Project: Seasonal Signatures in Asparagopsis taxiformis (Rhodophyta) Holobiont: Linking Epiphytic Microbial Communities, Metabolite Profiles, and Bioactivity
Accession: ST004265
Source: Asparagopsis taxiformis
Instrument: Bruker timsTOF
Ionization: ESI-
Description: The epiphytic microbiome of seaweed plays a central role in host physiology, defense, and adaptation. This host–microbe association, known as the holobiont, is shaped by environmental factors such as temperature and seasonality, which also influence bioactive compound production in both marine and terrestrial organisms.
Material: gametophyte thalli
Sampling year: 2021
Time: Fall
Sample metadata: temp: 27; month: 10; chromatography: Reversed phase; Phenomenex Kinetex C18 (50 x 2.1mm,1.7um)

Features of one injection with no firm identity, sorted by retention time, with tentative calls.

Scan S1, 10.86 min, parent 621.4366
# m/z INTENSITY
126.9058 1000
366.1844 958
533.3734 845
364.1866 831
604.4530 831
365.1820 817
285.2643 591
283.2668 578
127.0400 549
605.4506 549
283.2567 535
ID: Tentative composition C36H61O8-. This scan alone may not settle the call. Much of the strong signal is not assigned to this ion.

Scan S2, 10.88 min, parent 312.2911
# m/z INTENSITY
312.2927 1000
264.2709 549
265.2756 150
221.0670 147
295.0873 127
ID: Tentative composition C19H38NO2-.
Assigned peaks: 264.2709 C18H34N- loss of CH4O2; 312.2927 C19H38NO2- (precursor)
Structure candidates for C19H39NO2 [M-H]-, most likely first: 0.10 CCCCCCCCCCCCCNC(CC(C)C)C(=O)O; 0.05 2-aminononadecanoic acid, CCCCCCCCCCCCCCCCCC(N)C(=O)O; 0.85 other

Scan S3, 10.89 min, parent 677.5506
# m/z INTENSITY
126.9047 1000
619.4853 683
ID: Tentative composition C39H78ClO6-. Another ion of the same compound would help confirm this. Much of the strong signal is not assigned to this ion.

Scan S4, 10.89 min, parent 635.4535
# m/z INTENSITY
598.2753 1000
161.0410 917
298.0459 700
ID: The ion is C37H63O8-. This scan alone may not settle the call.

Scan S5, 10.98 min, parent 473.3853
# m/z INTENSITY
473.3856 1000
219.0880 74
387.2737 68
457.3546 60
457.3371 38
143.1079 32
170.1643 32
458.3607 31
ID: Tentative composition C27H53O6-.
Assigned peaks: 143.1079 C8H15O2-; 219.0880 C9H15O6-; 457.3546 C26H49O6- loss of CH4; 473.3856 C27H53O6- (precursor)

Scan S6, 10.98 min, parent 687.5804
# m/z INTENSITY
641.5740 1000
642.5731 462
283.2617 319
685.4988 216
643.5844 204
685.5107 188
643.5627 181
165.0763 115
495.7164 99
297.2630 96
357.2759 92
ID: Reads as inorganic or metal-containing ion.

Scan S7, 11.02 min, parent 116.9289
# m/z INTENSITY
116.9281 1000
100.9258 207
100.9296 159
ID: Reads as inorganic or metal-containing ion. This scan alone may not settle the call.

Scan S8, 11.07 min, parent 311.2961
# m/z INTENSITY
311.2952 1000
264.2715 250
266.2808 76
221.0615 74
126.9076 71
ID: Tentative composition C20H39O2-.

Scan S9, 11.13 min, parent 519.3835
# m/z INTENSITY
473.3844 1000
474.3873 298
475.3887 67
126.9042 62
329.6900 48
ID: Formula candidates: C28H56O6P- 0.14.

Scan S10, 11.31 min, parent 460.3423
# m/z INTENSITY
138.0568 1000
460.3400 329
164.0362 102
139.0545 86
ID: Tentative composition C28H46NO4-.
Assigned peaks: 138.0568 C7H8NO2-; 139.0545 C11H7-; 164.0362 C8H6NO3-; 460.3400 C28H46NO4- (precursor)
Structure candidates for C28H47NO4 [M-H]-, most likely first: 0.45 CC(=CCOC(=O)CCC1=C(C)C(O)=NC1=O)CCCC(C)CCCC(C)CCCC(C)C; 0.55 other

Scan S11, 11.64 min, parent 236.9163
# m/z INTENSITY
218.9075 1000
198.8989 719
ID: Reads as inorganic or metal-containing ion. This scan alone may not settle the call.

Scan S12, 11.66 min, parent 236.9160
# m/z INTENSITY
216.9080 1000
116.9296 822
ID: Reads as inorganic or metal-containing ion. This scan alone may not settle the call.

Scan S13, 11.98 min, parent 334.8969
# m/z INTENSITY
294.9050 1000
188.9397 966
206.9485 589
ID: Reads as inorganic or metal-containing ion.

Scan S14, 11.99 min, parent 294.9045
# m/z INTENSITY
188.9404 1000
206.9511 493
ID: Reads as inorganic or metal-containing ion.

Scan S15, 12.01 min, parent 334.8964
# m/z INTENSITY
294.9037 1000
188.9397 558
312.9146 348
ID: Reads as inorganic or metal-containing ion.

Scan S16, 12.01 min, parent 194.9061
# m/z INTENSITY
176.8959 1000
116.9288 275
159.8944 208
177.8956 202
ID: Reads as inorganic or metal-containing ion.

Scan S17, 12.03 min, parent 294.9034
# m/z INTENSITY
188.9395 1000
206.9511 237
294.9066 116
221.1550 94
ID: Reads as inorganic or metal-containing ion.

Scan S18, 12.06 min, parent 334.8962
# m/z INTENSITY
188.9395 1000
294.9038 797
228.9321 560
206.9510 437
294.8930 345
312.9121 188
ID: Reads as inorganic or metal-containing ion.

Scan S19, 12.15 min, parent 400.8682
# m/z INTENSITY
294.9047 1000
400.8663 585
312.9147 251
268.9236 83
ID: Reads as inorganic or metal-containing ion. This scan alone may not settle the call.
